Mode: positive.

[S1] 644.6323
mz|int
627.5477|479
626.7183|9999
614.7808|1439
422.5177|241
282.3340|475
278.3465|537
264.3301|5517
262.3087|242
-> The ion is C43H82NO2+. This scan alone may not settle the call. Some main peaks are unassigned, so the spectrum may be mixed. Retention time: 3884 s.

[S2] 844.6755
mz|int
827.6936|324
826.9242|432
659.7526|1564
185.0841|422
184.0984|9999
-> Ion formula probably C48H95NO8P+. Estimated probability 0.55. Retention time: 3890 s.
Peaks:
  184.0984 C9H14NO3+

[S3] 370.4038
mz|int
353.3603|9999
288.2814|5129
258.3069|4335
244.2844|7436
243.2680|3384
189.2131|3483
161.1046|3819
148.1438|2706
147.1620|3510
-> The ion is C24H52NO+. This scan alone may not settle the call. Retention time: 3891 s.

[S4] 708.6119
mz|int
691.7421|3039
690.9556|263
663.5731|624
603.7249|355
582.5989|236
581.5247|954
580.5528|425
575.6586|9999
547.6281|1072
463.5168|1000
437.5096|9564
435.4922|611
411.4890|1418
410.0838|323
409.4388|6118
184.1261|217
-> The ion is C43H82NO6+. This scan alone may not settle the call. Retention time: 3893 s.

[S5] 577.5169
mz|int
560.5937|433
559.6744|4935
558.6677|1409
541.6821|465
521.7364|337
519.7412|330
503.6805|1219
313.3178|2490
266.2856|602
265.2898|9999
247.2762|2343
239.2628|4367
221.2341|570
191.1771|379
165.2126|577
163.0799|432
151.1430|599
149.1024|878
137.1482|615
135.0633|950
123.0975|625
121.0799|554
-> The ion is C37H69O4+. This scan alone may not settle the call. Retention time: 3894 s.

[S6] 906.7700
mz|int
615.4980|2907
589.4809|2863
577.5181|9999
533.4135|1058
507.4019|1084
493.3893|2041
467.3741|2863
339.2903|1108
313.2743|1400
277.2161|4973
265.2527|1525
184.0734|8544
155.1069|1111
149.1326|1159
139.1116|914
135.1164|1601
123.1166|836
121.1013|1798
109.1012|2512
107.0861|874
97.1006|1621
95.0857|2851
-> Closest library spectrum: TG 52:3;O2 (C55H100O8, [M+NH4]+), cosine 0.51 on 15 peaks; too weak to name it. No formula scored well. Small ions: 149.1326 C11H17+, 123.1166 C9H15+, 121.1013 C9H13+, 109.1012 C8H13+, 107.0861 C8H11+, 97.1006 C7H13+, 95.0857 C7H11+. Retention time: 3896 s.

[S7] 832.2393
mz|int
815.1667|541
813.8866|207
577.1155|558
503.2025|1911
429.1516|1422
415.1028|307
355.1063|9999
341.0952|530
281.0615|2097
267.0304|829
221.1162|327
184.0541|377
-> Likely siloxane background ion. This scan alone may not settle the call. Estimated probability 0.93. Retention time: 3896 s.

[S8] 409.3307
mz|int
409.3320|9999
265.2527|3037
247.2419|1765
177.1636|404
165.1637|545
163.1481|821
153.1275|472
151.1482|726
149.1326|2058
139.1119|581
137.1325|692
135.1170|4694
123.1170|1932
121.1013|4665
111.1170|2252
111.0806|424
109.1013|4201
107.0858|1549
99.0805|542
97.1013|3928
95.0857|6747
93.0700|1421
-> Ion formula probably C25H45O4+. Retention time: 3897 s.
Peaks:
  409.3320 C25H45O4+ precursor
  265.2527 C18H33O+
  247.2419 C18H31+
  177.1636 C13H21+
  165.1637 C12H21+
  163.1481 C12H19+
  153.1275 C10H17O+
  151.1482 C11H19+
  149.1326 C11H17+
  139.1119 C9H15O+
  137.1325 C10H17+
  135.1170 C10H15+
  123.1170 C9H15+
  121.1013 C9H13+
  111.1170 C8H15+
  111.0806 C7H11O+
  109.1013 C8H13+
  107.0858 C8H11+
  99.0805 C6H11O+
  97.1013 C7H13+
  95.0857 C7H11+
  93.0700 C7H9+

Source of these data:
Source: Mus musculus; MERS coronavirus
MS platform: LTQ Orbitrap Velos
Strain: C57BL/6J-hDPP4
Material: lung
Method: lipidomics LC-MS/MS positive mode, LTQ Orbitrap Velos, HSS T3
Dose: 5x10^4 pfu
Time: day 2
Treatment: icMERS-CoV MA1 infection, 5x10^4 pfu
Project: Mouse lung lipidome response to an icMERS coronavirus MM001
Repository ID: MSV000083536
